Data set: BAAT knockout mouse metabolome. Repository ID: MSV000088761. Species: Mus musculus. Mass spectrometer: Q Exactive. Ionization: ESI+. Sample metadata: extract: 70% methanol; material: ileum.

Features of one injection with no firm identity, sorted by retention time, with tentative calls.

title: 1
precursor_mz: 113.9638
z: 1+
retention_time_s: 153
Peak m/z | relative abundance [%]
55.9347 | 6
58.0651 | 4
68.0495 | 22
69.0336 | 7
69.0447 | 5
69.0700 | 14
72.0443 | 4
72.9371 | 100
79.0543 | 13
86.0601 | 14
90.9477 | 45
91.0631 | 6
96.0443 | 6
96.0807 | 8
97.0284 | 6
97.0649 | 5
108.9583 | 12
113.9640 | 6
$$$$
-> Reads as iron adduct ion (FeC2H4NO+). Estimated probability 0.97.

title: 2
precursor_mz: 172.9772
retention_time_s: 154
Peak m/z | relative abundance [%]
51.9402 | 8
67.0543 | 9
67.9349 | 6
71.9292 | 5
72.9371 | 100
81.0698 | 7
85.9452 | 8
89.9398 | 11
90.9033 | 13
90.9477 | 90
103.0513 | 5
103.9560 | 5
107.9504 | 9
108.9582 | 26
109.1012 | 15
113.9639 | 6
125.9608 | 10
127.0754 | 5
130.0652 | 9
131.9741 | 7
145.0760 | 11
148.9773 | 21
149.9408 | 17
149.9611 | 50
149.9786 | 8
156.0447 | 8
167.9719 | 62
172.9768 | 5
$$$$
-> Likely inorganic or metal-containing ion. Estimated probability 0.80.

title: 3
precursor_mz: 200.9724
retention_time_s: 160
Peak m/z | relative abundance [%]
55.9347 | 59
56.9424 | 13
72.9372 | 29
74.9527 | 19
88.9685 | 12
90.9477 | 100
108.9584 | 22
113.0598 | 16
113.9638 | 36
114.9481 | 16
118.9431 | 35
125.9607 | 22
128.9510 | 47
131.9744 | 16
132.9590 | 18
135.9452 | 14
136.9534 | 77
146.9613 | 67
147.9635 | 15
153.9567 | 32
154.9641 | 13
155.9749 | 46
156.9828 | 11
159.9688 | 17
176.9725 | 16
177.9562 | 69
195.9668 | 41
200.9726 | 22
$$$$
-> Likely inorganic or metal-containing ion. Estimated probability 0.80.

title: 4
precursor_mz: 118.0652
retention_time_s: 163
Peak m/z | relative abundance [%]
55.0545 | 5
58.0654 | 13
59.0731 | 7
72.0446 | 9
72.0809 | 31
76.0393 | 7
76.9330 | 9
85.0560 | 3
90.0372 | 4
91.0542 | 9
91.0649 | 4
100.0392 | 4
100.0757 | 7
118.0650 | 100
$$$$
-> The ion is C8H8N+.

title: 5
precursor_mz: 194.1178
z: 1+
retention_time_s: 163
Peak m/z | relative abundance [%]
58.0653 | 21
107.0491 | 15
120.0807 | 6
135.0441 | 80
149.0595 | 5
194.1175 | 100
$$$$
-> [M]+ of C11H16NO2; best candidate, uncertain: (4-carboxyphenyl)methyl-trimethylazanium, C[N+](C)(C)Cc1ccc(C(=O)O)cc1. Estimated probability 0.57.
Chance of each structure for C11H16NO2 [M]+: (4-carboxyphenyl)methyl-trimethylazanium, C[N+](C)(C)Cc1ccc(C(=O)O)cc1, p=57% | (3-carboxyphenyl)methyl-trimethylazanium, C[N+](C)(C)Cc1cccc(C(=O)O)c1, p=6% | not listed, p=37%
Peak assignments: 58.0653 C3H8N+ | 107.0491 C7H7O+ (C4H9NO lost) | 120.0807 C8H10N+ (C3H6O2 lost) | 135.0441 C8H7O2+ (C3H9N lost) | 149.0595 C9H9O2+ (C2H7N lost) | 194.1175 C11H16NO2+ precursor

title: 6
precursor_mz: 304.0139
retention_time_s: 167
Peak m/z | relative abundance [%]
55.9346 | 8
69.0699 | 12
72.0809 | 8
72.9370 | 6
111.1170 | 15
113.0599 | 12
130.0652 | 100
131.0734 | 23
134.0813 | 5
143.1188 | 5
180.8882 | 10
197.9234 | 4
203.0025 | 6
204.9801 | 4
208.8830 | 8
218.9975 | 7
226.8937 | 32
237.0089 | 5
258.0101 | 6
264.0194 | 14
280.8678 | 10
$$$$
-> By mass alone: 113.0599 C6H9O2+, 72.0809 C4H10N+, 69.0699 C5H9+.

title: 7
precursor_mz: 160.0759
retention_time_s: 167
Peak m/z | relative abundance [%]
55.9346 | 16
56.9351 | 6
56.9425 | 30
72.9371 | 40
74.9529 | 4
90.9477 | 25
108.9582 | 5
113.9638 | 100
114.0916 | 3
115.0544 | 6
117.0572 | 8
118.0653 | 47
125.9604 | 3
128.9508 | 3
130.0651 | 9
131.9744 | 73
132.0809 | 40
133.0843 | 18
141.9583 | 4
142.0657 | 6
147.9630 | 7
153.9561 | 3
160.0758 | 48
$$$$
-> [M+H]+ of C10H9NO, probably Indole-3-acetaldehyde, O=CCc1c[nH]c2ccccc12. Much of the strong signal is not assigned to this ion.

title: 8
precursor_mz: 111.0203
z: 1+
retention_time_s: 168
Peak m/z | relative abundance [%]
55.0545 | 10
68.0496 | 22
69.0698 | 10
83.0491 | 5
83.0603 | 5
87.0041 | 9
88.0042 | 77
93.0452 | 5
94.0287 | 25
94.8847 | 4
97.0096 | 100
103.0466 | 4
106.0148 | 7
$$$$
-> Unknown.

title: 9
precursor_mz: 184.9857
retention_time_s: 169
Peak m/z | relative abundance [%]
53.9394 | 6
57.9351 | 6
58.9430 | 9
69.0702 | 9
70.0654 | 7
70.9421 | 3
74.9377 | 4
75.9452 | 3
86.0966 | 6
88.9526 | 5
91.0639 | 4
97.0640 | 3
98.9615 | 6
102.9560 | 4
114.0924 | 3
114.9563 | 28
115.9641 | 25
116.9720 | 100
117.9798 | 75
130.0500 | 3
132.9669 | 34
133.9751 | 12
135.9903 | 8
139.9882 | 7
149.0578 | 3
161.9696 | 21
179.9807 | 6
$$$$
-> Likely inorganic or metal-containing ion. Estimated probability 0.80.

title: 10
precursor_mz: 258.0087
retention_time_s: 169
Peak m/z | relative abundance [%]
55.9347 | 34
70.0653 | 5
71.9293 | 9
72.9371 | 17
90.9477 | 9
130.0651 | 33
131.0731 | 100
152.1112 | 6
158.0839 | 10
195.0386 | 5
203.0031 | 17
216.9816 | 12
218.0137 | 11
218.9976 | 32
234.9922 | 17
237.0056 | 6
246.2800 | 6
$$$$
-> Reads as iron adduct ion (FeC11H10N2O2+). Estimated probability 0.83.

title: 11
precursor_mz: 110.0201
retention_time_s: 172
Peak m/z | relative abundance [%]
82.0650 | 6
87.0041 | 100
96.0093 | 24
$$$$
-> Reads as magnesium adduct ion (MgC2H4N3O+). A better scan would help confirm this. Estimated probability 0.90.

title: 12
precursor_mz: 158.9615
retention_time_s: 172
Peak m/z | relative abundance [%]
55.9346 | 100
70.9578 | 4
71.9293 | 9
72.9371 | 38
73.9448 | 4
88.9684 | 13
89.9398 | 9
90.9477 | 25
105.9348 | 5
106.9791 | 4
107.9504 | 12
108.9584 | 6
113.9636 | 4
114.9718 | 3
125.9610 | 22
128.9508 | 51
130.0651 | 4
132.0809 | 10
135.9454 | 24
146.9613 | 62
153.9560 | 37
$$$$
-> Likely inorganic or metal-containing ion. Estimated probability 0.80.

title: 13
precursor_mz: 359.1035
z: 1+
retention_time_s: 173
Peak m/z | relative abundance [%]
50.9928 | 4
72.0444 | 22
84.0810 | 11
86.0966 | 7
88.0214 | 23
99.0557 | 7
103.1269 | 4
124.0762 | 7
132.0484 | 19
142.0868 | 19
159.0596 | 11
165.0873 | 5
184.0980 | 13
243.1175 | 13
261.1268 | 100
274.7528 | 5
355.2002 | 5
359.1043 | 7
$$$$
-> [M+H]+ of C11H23N2O7PS, probably Phosphopantetheine, CC(C)(COP(=O)(O)O)C(O)C(=O)NCCC(=O)NCCS. Estimated probability 0.79.
Chance of each structure for C11H23N2O7PS [M+H]+: Phosphopantetheine, CC(C)(COP(=O)(O)O)C(O)C(=O)NCCC(=O)NCCS, p=79% | not listed, p=21%
Peak assignments: 72.0444 C3H6NO+ | 84.0810 C5H10N+ | 86.0966 C5H12N+ | 88.0214 C3H6NS+ | 99.0557 C4H7N2O+ | 124.0762 C7H10NO+ | 132.0484 C5H10NOS+ (*CCC(=O)NCCS) | 142.0868 C7H12NO2+ | 159.0596 C6H11N2OS+ | 165.0873 C5H13N2O4+ | 243.1175 C9H24O3PS+ | 261.1268 C11H21N2O3S+ (*CC(C)(C)C(O)C(=O)NCCC(=O)NCCS) | 359.1043 C11H24N2O7PS+ precursor

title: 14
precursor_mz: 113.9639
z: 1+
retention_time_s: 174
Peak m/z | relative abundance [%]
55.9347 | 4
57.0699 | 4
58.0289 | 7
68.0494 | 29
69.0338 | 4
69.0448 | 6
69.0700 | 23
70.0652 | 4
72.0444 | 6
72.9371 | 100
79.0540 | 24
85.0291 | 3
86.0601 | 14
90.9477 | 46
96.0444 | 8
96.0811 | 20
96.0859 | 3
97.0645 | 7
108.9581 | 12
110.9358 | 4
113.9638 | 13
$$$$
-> Reads as iron adduct ion (FeC2H4NO+). Estimated probability 0.97.

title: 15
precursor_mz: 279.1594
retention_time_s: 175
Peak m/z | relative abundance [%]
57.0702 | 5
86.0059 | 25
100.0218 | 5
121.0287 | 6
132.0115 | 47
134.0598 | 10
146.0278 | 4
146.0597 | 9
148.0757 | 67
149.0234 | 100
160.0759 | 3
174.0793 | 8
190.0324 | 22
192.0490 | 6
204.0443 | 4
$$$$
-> Tentatively Dibutyl phthalate, CCCCOC(=O)c1ccccc1C(=O)OCCCC or a related isomer (C16H22O4, [M+H]+). Much of the strong signal is not assigned to this ion.

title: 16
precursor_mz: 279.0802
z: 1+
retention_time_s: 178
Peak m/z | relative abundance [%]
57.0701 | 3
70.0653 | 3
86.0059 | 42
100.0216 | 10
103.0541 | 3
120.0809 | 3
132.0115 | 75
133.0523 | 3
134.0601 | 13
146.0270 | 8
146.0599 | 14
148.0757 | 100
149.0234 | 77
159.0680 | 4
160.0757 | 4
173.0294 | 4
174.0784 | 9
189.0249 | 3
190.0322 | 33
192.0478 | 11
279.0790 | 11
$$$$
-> [M+H]+ of C13H14N2O3S, probably O=C(O)C1CSC(Cc2c[nH]c3ccc(O)cc23)N1. Estimated probability 0.70.
Chance of each structure for C13H14N2O3S [M+H]+: O=C(O)C1CSC(Cc2c[nH]c3ccc(O)cc23)N1, p=70% | not listed, p=30%
Peak assignments: 86.0059 C3H4NS+ | 100.0216 C4H6NS+ | 132.0115 C4H6NO2S+ (*C1NC(C(=O)O)CS1) | 134.0601 C8H8NO+ (*c1c[nH]c2ccc(O)cc12) | 146.0270 C5H8NO2S+ (*CC1NC(C(=O)O)CS1) | 146.0599 C9H8NO+ (*Cc1c[nH]c2ccc(O)cc12) | 148.0757 C9H10NO+ (*Cc1c[nH]c2ccc(O)cc12) | 149.0234 C8H5O3+ | 160.0757 C10H10NO+ | 190.0322 C10H8NOS+ (C3H7NO2 lost) | 192.0478 C10H10NOS+ (C3H5NO2 lost) | 279.0790 C13H15N2O3S+ precursor

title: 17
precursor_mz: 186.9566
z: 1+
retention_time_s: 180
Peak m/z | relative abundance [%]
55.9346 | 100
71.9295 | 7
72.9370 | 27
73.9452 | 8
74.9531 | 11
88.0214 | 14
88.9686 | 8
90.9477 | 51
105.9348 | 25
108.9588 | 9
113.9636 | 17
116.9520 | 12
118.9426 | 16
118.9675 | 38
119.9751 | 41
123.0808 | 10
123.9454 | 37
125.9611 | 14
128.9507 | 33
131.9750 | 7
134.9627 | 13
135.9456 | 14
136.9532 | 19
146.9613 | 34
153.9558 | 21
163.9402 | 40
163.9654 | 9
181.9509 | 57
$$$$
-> Likely inorganic or metal-containing ion. Estimated probability 0.80.

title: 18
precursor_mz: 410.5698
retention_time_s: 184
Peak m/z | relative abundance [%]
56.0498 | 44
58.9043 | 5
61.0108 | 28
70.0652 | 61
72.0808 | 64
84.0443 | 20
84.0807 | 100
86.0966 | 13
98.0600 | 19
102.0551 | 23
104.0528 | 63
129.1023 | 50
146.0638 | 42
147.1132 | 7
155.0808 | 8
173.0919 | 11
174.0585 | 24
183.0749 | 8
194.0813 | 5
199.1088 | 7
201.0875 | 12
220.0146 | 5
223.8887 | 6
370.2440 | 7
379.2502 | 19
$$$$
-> By mass alone: 173.0919 C7H13N2O3+, 147.1132 C6H15N2O2+, 129.1023 C6H13N2O+, 102.0551 C4H8NO2+, 98.0600 C5H8NO+, 86.0966 C5H12N+, 84.0807 C5H10N+, 84.0443 C4H6NO+, 72.0808 C4H10N+, 70.0652 C4H8N+, 56.0498 C3H6N+.

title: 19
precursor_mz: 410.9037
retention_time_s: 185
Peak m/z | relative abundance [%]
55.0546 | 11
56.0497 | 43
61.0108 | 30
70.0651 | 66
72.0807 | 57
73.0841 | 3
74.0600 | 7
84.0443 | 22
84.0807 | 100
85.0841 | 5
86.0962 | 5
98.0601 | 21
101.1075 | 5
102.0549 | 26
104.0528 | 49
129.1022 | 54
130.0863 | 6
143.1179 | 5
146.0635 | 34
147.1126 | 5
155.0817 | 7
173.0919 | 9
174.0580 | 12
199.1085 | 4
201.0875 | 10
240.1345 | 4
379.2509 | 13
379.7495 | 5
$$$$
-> By mass alone: 173.0919 C7H13N2O3+, 155.0817 C7H11N2O2+, 130.0863 C6H12NO2+, 129.1022 C6H13N2O+, 102.0549 C4H8NO2+, 98.0601 C5H8NO+, 86.0962 C5H12N+, 84.0807 C5H10N+, 84.0443 C4H6NO+, 74.0600 C3H8NO+, 72.0807 C4H10N+, 70.0651 C4H8N+, 56.0497 C3H6N+, 55.0546 C4H7+.
